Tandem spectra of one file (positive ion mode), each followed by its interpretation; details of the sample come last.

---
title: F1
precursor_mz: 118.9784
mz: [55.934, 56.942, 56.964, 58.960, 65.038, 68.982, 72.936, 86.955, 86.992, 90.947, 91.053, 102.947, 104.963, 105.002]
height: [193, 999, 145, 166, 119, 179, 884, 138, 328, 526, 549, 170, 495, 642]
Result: Likely iron adduct ion: FeC2H7O2+. Eluted at 11.6 min.

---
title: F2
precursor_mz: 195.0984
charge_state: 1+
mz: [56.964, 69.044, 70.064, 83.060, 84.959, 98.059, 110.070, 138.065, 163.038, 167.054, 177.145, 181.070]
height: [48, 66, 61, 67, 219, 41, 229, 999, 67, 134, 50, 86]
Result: Tentative composition C9H16NaO3+. This ion alone may not settle the call. Eluted at 11.6 min.

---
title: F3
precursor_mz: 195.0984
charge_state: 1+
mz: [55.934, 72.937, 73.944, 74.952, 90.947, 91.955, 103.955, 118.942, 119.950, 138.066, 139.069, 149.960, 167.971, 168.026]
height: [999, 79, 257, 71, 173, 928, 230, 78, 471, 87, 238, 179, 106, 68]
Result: Tentative composition C9H16NaO3+. This ion alone may not settle the call. Much of the strong signal is not assigned to this ion. Eluted at 11.6 min.

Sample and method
Source: Homo sapiens
Instrument: Orbitrap Fusion Lumos
Preparation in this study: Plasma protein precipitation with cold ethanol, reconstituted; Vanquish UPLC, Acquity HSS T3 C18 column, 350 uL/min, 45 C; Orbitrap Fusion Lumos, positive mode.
Group: suite 2 material B
Material: plasma (NIST RM 8231 suite)
Extract: cold ethanol protein precipitation
Method: C18 HSS T3, positive mode
Study: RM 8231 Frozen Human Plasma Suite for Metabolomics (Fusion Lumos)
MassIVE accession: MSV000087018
